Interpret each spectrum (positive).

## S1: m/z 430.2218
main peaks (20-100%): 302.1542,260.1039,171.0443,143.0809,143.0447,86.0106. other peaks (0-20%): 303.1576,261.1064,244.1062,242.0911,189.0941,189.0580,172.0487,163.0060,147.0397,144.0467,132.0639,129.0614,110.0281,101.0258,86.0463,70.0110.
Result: By mass alone: 143.0809 C6H11N2O2+, 143.0447 C5H7N2O3+. No confident formula. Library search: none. Retention 1.4 min.

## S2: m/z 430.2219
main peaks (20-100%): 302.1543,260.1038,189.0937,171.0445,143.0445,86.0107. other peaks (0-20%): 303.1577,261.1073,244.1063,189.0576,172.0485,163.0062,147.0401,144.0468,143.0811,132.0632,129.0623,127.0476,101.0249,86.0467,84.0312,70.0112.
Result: By mass alone: 143.0811 C6H11N2O2+, 143.0445 C5H7N2O3+. No confident formula. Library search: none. Retention 1.5 min.

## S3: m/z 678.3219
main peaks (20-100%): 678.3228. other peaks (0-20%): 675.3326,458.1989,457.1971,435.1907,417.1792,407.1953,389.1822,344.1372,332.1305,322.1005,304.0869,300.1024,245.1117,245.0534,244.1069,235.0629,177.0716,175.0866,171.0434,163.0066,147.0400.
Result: No confident formula. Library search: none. Retention 1.5 min.

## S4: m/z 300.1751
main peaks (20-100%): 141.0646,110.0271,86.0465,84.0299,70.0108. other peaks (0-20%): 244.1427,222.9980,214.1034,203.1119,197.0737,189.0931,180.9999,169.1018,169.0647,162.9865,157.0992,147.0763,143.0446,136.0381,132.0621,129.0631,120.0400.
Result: By mass alone: 169.1018 C13H13+. No confident formula. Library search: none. Retention 1.5 min.

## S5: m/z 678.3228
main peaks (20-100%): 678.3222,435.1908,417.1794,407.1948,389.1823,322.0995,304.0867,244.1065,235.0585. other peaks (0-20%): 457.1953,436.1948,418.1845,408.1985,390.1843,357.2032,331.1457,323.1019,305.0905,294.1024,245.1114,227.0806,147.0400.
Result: Tentative formulas, best first: C37H48N3O7S+ 0.09. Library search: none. Retention 1.6 min.

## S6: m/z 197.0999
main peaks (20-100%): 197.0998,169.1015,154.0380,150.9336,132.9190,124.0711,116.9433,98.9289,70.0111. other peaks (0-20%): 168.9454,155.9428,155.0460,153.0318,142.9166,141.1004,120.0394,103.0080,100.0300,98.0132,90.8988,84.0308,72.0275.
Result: No confident formula. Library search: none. Retention 1.7 min.

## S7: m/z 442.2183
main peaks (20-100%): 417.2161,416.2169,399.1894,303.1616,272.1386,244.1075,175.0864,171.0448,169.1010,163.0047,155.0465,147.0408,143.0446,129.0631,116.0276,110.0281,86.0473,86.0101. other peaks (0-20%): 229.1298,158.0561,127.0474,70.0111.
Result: By mass alone: 169.1010 C13H13+, 143.0446 C5H7N2O3+. No confident formula. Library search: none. Retention 1.9 min.

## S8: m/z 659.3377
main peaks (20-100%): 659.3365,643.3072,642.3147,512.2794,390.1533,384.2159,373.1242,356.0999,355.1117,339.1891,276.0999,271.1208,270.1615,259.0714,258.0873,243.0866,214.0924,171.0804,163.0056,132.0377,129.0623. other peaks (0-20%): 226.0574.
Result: No confident formula. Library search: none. Retention 2.0 min.

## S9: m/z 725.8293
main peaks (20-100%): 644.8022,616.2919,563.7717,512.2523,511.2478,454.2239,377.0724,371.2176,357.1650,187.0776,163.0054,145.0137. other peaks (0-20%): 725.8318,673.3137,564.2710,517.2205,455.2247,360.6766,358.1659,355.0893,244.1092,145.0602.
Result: Mass differences fit C6H10O5 to 563.7717. By mass alone: 145.0602 C5H9N2O3+, 145.0137 C5H5O5+. No confident formula. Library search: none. Retention 2.0 min.

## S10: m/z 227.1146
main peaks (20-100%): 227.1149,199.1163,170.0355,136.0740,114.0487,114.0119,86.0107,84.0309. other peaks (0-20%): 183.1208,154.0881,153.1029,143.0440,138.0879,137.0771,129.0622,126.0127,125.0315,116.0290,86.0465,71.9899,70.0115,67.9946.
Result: By mass alone: 153.1029 C8H13N2O+. Tentative formulas, best first: C9H15N4O3+ 0.34. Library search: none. Retention 2.1 min.

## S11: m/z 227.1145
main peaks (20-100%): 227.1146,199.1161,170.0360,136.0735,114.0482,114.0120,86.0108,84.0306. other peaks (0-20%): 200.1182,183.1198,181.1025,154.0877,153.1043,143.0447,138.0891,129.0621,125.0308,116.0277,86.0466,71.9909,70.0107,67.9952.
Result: By mass alone: 143.0447 C5H7N2O3+. No confident formula. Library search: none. Retention 2.1 min.

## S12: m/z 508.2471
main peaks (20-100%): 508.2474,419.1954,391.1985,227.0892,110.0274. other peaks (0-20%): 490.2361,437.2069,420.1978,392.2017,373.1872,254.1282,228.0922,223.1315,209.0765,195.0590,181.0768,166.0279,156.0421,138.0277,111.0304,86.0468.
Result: Tentative formulas, best first: C23H39N3NaO6S+ 0.10. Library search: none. Retention 2.2 min.

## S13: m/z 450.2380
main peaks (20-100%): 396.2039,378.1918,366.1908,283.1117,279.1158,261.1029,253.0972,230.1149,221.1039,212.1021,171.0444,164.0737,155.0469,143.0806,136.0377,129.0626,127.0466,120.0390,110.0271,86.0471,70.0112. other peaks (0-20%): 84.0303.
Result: Mass differences fit 3 H2O to 396.2039. No confident formula. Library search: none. Retention 2.4 min.

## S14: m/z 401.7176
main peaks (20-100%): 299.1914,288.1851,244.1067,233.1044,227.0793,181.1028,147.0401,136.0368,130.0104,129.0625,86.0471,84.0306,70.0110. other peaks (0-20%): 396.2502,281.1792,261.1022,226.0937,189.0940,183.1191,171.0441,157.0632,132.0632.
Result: No confident formula. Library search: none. Retention 2.5 min.

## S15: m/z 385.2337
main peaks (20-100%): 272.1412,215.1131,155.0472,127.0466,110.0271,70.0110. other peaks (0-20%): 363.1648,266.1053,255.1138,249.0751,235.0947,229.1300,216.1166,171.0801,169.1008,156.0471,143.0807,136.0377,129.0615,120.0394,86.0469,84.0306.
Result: By mass alone: 169.1008 C13H13+, 143.0807 C6H11N2O2+. No confident formula. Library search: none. Retention 2.6 min.

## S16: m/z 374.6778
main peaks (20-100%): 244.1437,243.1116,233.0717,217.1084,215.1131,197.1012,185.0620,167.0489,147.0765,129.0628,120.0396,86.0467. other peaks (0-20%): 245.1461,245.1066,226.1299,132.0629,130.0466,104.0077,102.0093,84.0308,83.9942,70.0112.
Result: By mass alone: 147.0765 C5H11N2O3+. No confident formula. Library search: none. Retention 2.8 min.

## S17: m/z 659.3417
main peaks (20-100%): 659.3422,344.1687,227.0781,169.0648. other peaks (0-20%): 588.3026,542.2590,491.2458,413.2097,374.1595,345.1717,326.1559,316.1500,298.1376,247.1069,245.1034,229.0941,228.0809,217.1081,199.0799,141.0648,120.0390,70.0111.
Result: No confident formula. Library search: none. Retention 3.0 min.

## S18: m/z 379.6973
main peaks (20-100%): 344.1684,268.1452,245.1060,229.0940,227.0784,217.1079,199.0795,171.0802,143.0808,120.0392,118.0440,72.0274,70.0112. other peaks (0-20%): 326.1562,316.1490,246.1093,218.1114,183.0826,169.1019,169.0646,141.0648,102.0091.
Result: By mass alone: 169.1019 C13H13+, 143.0808 C6H11N2O2+. No confident formula. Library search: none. Retention 3.1 min.

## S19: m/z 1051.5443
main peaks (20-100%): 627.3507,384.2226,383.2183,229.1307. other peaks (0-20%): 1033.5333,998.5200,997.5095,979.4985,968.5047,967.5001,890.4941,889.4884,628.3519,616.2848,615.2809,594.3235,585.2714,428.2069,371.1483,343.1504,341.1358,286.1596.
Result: Mass differences fit 3 H2O to 997.5095, C6H10O5 to 889.4884. No confident formula. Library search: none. Retention 3.4 min.

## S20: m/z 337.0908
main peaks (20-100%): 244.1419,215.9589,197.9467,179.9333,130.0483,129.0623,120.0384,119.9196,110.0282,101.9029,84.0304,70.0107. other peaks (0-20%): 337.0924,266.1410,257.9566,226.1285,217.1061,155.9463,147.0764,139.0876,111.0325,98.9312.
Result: By mass alone: 147.0764 C5H11N2O3+, 139.0876 C7H11N2O+. No confident formula. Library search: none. Retention 3.9 min.

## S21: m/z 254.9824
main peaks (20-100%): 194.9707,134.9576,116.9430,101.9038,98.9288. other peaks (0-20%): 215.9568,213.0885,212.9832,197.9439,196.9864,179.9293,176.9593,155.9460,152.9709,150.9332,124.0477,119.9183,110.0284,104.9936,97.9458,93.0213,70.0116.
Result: Reads as inorganic or metal-containing ion. Estimated probability 0.80. Retention 4.1 min.

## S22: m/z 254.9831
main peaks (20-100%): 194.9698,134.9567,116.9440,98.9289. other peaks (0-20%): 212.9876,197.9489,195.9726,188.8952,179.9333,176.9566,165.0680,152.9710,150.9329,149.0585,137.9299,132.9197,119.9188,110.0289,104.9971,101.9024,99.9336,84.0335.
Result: Reads as inorganic or metal-containing ion. Estimated probability 0.80. Retention 4.2 min.

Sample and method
Acquired on: impact HD
Preparation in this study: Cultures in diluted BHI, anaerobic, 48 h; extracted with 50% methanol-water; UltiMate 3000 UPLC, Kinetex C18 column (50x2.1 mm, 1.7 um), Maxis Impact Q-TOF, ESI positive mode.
Medium: diluted BHI
Time: 48 h
Treatment: coffee extract
Run type: medium control
Extract: 50% methanol-water
Setting: anaerobic
Dataset: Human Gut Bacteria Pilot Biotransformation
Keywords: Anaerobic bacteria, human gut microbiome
